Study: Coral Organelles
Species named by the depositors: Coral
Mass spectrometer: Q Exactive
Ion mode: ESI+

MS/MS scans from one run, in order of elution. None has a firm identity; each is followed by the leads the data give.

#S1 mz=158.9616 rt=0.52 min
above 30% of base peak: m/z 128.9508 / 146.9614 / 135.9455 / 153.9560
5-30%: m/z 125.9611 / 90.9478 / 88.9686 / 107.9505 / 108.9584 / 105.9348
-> Reads as inorganic or metal-containing ion.

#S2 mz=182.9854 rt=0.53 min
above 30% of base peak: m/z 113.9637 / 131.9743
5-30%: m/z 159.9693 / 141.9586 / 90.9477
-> Reads as inorganic or metal-containing ion.

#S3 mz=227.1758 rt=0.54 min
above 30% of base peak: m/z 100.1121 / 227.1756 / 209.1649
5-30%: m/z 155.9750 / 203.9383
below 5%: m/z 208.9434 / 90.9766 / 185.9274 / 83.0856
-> C12H23N2O2+; most likely C12H22N2O2 as [M+H]+. No structure assigned.
Chance of each structure for C12H22N2O2 [M+H]+: 1,8-diazacyclotetradecane-2,7-dione, O=C1CCCCC(=O)NCCCCCCN1 (0.55); none of these (0.45)
Peak assignments: m/z 100.1121 C6H14N+; m/z 209.1649 C12H21N2O+ loss of H2O; m/z 227.1756 C12H23N2O2+ precursor

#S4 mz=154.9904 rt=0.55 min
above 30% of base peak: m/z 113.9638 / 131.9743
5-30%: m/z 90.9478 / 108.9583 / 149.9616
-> Reads as inorganic or metal-containing ion.

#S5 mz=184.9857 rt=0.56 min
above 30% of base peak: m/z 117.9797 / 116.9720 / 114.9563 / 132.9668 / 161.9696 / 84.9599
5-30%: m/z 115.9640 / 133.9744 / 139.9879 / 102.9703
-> Reads as inorganic or metal-containing ion.

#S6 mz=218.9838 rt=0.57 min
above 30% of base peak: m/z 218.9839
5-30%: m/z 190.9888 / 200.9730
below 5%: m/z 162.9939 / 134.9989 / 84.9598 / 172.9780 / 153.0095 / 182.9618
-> Reads as inorganic or metal-containing ion. A better scan would help confirm this.

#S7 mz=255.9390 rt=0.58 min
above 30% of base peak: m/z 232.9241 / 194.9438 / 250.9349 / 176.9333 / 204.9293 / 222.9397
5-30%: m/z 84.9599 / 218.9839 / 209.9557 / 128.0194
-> Reads as inorganic or metal-containing ion.

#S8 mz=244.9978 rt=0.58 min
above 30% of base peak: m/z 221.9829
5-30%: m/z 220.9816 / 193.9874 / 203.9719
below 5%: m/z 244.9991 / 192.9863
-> Reads as inorganic or metal-containing ion.

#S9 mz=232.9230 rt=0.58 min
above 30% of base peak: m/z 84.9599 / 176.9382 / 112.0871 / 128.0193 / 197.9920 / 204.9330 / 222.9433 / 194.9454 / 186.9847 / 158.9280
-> Reads as inorganic or metal-containing ion. A better scan would help confirm this.

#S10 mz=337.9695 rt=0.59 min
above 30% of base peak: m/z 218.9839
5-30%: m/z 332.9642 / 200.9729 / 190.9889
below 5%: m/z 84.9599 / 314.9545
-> Reads as inorganic or metal-containing ion.

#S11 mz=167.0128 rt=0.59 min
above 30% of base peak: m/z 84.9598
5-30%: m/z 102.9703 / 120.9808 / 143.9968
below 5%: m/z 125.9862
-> Reads as inorganic or metal-containing ion.

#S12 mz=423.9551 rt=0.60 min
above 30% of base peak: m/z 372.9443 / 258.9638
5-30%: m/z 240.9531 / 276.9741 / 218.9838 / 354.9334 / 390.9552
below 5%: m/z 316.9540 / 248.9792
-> Reads as inorganic or metal-containing ion.

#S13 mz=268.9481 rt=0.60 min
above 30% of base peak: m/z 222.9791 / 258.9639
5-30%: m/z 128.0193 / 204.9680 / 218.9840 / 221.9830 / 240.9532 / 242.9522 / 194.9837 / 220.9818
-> Reads as inorganic or metal-containing ion.

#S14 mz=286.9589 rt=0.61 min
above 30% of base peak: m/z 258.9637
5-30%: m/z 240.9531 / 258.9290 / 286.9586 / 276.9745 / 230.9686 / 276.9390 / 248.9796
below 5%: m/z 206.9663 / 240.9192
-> Reads as inorganic or metal-containing ion.

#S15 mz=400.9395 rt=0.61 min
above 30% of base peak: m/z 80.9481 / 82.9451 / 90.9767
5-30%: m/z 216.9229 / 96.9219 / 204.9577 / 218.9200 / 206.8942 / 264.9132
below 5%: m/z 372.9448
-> Reads as inorganic or metal-containing ion.

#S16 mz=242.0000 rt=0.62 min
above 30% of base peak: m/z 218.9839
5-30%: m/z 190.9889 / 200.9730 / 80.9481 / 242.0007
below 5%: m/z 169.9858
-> Reads as inorganic or metal-containing ion.

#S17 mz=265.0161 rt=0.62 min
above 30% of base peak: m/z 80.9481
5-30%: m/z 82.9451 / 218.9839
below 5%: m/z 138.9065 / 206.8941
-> Reads as inorganic or metal-containing ion.

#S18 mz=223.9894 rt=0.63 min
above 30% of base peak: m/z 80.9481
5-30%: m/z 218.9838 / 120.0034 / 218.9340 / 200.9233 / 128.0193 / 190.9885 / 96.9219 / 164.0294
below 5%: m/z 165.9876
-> Reads as inorganic or metal-containing ion. A better scan would help confirm this.

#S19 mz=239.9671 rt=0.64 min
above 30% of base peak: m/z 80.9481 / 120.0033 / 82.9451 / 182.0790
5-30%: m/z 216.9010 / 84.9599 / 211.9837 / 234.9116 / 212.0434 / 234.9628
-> Reads as inorganic or metal-containing ion.

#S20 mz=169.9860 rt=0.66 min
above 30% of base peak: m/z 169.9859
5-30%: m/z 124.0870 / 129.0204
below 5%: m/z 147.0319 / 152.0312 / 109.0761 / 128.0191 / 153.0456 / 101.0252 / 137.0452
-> Unknown.

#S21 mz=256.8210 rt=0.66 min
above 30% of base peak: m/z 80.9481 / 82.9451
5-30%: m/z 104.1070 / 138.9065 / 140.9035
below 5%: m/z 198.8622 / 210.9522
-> Reads as inorganic or metal-containing ion.

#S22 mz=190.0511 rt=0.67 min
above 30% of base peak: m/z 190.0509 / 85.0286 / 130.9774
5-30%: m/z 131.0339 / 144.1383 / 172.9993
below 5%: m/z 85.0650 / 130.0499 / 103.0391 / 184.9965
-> Losses from the precursor: C3H9N to 130.9774.

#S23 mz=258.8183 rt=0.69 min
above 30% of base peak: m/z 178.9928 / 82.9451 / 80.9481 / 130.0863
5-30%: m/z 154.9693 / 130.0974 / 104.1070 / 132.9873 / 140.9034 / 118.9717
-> Reads as inorganic or metal-containing ion. A better scan would help confirm this.

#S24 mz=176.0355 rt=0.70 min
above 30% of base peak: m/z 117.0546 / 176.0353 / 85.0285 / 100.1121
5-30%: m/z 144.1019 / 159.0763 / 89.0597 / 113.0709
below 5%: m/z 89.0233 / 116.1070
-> Ion formula probably C4H11NNaO3S+.

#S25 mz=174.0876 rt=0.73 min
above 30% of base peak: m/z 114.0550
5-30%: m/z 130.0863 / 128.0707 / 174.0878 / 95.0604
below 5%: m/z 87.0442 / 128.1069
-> C6H12N3O3+; most likely C6H11N3O3 as [M+H]+. No structure assigned.
Chance of each structure for C6H11N3O3 [M+H]+: 2-oxoarginine, N=C(N)NCCCC(=O)C(=O)O (0.34); none of these (0.66)
Peak assignments: m/z 95.0604 C5H7N2+ loss of CH5NO3; m/z 114.0550 C5H8NO2+ loss of CH4N2O; m/z 174.0878 C6H12N3O3+ precursor

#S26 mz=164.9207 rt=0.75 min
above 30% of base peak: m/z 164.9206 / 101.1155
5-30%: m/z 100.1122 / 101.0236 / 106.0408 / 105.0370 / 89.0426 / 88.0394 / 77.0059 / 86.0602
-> No annotation.

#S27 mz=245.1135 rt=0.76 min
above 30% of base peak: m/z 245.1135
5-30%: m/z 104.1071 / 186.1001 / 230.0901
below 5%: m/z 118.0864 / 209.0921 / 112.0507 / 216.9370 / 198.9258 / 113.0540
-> [M+H]+ of C10H16N2O5, probably palythine, COC1C(=N)CC(O)(CO)CC1=NCC(=O)O.
Chance of each structure for C10H16N2O5 [M+H]+: palythine, COC1C(=N)CC(O)(CO)CC1=NCC(=O)O (0.78); none of these (0.22)
Peak assignments: m/z 104.1071 C5H14NO+; m/z 118.0864 C5H12NO2+; m/z 209.0921 C10H13N2O3+ loss of 2 H2O; m/z 230.0901 C9H14N2O5+•; m/z 245.1135 C10H17N2O5+ precursor

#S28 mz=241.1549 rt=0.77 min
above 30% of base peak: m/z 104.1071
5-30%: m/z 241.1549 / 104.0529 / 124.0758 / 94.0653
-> Ranked ion formulas (unconfirmed): C12H21N2O3+ (53% of fragment height). If right, neutral C12H20N2O3, [M+H]+. Under C12H21N2O3+: fragment formulas: 124.0758 C7H10NO+, 104.1071 C5H14NO+, 94.0653 C6H8N+.

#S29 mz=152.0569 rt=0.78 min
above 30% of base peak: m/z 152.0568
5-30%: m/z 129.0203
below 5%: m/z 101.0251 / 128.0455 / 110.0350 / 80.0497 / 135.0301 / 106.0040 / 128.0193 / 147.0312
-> The ion is C5H6N5O+.

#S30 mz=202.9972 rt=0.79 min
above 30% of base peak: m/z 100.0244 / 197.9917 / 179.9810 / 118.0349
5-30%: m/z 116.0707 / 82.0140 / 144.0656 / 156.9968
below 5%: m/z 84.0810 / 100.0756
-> Reads as magnesium adduct ion (MgC4H7N2O4S+).

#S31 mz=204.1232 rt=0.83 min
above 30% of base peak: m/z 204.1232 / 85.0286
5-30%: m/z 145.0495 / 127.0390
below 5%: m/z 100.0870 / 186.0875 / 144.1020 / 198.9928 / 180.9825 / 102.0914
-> Losses from the precursor: C3H9N to 145.0495. Low-mass fragments fit 100.0870 C4H10N3+, 85.0286 C4H5O2+.

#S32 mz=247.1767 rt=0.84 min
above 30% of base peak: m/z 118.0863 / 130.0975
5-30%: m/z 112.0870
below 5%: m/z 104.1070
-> Ranked ion formulas (unconfirmed): C10H23N4O3+ (95% of fragment height). If right, neutral C10H22N4O3, [M+H]+. Under C10H23N4O3+: fragment formulas: 130.0975 C5H12N3O+, 118.0863 C5H12NO2+, 112.0870 C5H10N3+, 104.1070 C5H14NO+.

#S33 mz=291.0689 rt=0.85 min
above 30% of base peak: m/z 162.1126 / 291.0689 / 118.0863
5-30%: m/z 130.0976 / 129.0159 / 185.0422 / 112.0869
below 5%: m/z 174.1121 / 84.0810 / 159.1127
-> C9H16NaO9+; most likely C9H16O9 as [M+Na]+. No structure assigned. Much of the strong signal is not assigned to this ion.

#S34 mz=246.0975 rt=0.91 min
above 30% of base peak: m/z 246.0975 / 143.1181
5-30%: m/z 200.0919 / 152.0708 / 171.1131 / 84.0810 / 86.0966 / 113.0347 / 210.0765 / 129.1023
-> The ion is C10H16NO6+. Likely class: Carboxylic acids and derivatives.
Chance of each structure for C10H15NO6 [M+H]+: Mycosporine glycine, COC1=C(NCC(=O)O)CC(O)(CO)CC1=O (0.26); COC(=O)CCC(C(=O)O)N1CC(O)CC1=O (0.03); none of these (0.71)
Peak assignments: m/z 84.0810 C5H10N+; m/z 86.0966 C5H12N+; m/z 152.0708 C8H10NO2+ loss of C2H6O4; m/z 200.0919 C9H14NO4+ loss of CH2O2; m/z 210.0765 C10H12NO4+ loss of 2 H2O; m/z 246.0975 C10H16NO6+ precursor
